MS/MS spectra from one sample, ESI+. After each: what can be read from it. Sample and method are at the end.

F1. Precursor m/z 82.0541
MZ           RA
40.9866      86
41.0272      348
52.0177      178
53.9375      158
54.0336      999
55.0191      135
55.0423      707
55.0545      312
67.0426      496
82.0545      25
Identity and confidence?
Neutral losses: HCN to 55.0423. Low-mass fragments fit 54.0336 C3H4N+.

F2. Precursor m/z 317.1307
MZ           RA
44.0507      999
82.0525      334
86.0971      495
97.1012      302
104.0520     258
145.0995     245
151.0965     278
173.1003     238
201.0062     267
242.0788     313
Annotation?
Low-mass fragments fit 97.1012 C7H13+, 86.0971 C5H12N+.

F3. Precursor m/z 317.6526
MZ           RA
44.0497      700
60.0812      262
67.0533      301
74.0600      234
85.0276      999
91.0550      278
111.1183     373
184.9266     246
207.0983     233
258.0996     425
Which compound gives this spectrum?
Low-mass fragments fit 91.0550 C7H7+, 74.0600 C3H8NO+, 60.0812 C3H10N+, 44.0497 C2H6N+.

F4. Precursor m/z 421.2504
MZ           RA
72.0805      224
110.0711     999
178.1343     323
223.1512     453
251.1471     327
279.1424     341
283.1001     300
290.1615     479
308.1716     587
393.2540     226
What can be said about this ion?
Neutral losses: CO to 393.2540. Low-mass fragments fit 72.0805 C4H10N+.

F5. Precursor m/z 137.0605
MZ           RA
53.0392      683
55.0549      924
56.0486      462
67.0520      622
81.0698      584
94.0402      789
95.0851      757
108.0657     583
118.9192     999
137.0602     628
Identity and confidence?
Tentative composition C8H9O2+. Some main peaks are unassigned, so the spectrum may be mixed.

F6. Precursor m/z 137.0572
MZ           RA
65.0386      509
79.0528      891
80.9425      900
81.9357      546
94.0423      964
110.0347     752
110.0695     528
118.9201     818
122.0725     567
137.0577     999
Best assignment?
Tentative composition C6H10NaO2+.

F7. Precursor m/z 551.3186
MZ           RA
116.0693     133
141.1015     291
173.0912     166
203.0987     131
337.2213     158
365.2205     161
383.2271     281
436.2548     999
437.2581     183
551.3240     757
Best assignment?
Low-mass fragments fit 116.0693 C5H10NO2+.

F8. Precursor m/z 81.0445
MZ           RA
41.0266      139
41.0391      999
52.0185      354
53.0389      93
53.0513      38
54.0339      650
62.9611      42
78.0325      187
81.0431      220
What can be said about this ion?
[M+H]+ of C4H4N2; best candidate, uncertain: Pyridazine, c1ccnnc1. Confidence 0.53.
Possible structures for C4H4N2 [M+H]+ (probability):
Pyridazine, c1ccnnc1 (0.53)
Pyrazine, c1cnccn1 (0.09)
none of these (0.38)
Peaks:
41.0391 = C3H5+
52.0185 = C3H2N+
54.0339 = C3H4N+

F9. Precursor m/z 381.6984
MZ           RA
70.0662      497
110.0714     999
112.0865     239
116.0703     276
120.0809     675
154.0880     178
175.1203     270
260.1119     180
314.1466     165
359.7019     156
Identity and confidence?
Low-mass fragments fit 120.0809 C8H10N+, 116.0703 C5H10NO2+, 70.0662 C4H8N+.

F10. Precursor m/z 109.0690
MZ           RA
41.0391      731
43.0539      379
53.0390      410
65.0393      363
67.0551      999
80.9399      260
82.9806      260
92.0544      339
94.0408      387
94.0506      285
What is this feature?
No annotation.

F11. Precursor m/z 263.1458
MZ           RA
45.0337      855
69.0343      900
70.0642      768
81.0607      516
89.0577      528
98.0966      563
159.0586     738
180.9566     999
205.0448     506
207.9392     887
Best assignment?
Low-mass fragments fit 70.0642 C4H8N+, 69.0343 C4H5O+, 45.0337 C2H5O+.

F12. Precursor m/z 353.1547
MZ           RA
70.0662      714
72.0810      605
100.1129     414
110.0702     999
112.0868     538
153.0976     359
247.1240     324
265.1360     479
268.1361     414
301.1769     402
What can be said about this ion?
Low-mass fragments fit 100.1129 C6H14N+, 72.0810 C4H10N+, 70.0662 C4H8N+.

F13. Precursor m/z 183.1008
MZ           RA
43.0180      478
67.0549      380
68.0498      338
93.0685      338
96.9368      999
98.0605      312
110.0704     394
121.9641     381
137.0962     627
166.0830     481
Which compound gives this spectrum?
Neutral losses: CH2O2 to 137.0962. Low-mass fragments fit 67.0549 C5H7+, 43.0180 C2H3O+.

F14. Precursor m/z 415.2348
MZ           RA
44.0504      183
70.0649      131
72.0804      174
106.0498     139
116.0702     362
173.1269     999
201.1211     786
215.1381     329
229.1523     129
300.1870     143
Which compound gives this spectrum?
Low-mass fragments fit 116.0702 C5H10NO2+, 106.0498 C3H8NO3+, 72.0804 C4H10N+, 70.0649 C4H8N+, 44.0504 C2H6N+.

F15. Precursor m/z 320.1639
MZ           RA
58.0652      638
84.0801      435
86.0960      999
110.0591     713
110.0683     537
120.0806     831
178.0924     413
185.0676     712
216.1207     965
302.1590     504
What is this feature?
Low-mass fragments fit 120.0806 C8H10N+, 86.0960 C5H12N+, 84.0801 C5H10N+, 58.0652 C3H8N+.

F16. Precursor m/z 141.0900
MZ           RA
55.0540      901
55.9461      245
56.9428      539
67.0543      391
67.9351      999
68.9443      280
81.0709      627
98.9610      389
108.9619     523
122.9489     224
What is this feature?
Low-mass fragments fit 67.0543 C5H7+, 55.0540 C4H7+.

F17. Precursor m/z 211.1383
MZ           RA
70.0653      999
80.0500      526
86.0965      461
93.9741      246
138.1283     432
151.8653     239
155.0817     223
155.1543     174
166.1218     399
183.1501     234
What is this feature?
Low-mass fragments fit 138.1283 C9H16N+.

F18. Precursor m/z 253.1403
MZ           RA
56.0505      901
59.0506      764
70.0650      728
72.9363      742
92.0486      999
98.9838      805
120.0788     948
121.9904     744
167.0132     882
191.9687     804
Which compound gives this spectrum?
Low-mass fragments fit 70.0650 C4H8N+, 56.0505 C3H6N+.

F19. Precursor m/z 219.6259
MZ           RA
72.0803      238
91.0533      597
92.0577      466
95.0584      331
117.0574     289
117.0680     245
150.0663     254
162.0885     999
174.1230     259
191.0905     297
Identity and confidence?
Unassigned.

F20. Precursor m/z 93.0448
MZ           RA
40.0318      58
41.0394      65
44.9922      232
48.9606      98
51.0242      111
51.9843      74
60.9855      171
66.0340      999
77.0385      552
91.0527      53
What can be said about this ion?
C5H5N2+; most likely C5H4N2 as [M+H]+. No structure assigned.

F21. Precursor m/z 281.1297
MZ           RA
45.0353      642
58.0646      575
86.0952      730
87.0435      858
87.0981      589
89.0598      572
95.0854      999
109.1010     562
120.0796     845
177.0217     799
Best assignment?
Low-mass fragments fit 109.1010 C8H13+, 95.0854 C7H11+, 89.0598 C4H9O2+, 87.0435 C4H7O2+, 86.0952 C5H12N+, 58.0646 C3H8N+. Formula candidates: C17H17N2O2+ (51% of fragment height).

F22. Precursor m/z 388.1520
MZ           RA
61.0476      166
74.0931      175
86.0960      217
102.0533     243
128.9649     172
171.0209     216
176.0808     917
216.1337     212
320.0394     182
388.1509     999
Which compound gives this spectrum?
Low-mass fragments fit 86.0960 C5H12N+.

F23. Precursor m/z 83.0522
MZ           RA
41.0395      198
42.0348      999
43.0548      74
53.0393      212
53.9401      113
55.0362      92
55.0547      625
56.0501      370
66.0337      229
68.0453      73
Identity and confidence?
Unassigned.

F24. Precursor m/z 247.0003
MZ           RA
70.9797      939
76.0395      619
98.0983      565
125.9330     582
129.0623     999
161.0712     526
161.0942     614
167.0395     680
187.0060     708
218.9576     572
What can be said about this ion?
No confident match or formula.

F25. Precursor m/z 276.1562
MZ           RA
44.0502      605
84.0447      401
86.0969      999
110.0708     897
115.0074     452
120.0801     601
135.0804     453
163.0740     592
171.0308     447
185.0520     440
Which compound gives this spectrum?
Low-mass fragments fit 120.0801 C8H10N+, 86.0969 C5H12N+, 84.0447 C4H6NO+, 44.0502 C2H6N+.

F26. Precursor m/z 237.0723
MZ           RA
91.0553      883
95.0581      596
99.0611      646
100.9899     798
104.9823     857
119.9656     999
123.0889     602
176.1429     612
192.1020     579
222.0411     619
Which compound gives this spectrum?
Low-mass fragments fit 91.0553 C7H7+.

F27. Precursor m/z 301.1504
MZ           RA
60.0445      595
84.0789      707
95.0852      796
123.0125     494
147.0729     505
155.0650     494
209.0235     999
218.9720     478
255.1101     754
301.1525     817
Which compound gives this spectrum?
Low-mass fragments fit 95.0852 C7H11+, 60.0445 C2H6NO+.

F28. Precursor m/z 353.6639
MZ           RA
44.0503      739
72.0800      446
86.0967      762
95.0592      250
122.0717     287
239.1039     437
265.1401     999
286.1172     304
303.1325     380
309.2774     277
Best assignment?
Low-mass fragments fit 86.0967 C5H12N+, 72.0800 C4H10N+, 44.0503 C2H6N+.

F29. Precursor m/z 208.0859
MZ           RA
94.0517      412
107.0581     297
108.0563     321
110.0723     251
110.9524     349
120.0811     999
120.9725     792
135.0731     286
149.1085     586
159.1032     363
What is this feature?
Not annotated.

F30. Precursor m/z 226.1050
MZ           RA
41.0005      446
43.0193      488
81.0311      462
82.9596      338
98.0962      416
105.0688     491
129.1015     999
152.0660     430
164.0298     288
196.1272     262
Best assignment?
Tentative composition C9H17NNaO4+.

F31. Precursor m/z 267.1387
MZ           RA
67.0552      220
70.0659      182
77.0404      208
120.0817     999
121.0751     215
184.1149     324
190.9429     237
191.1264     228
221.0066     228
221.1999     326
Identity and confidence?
Low-mass fragments fit 120.0817 C8H10N+, 70.0659 C4H8N+, 67.0552 C5H7+.

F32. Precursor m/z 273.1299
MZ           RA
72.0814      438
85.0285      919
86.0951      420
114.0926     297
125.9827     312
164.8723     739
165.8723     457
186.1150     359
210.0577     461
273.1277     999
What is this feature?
Low-mass fragments fit 72.0814 C4H10N+.

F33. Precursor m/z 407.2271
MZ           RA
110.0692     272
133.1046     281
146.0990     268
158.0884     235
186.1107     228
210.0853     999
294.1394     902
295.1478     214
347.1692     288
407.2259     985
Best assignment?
Unknown.

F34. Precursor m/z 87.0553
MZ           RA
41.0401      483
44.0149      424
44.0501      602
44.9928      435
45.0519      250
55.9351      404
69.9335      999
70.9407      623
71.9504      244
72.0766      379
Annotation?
C3H7N2O+; most likely C3H6N2O as [M+H]+. No structure assigned. Some main peaks are unassigned, so the spectrum may be mixed.

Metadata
Organism: Homo sapiens
Mass spectrometer: 6545 Q-TOF LC/MS
Study: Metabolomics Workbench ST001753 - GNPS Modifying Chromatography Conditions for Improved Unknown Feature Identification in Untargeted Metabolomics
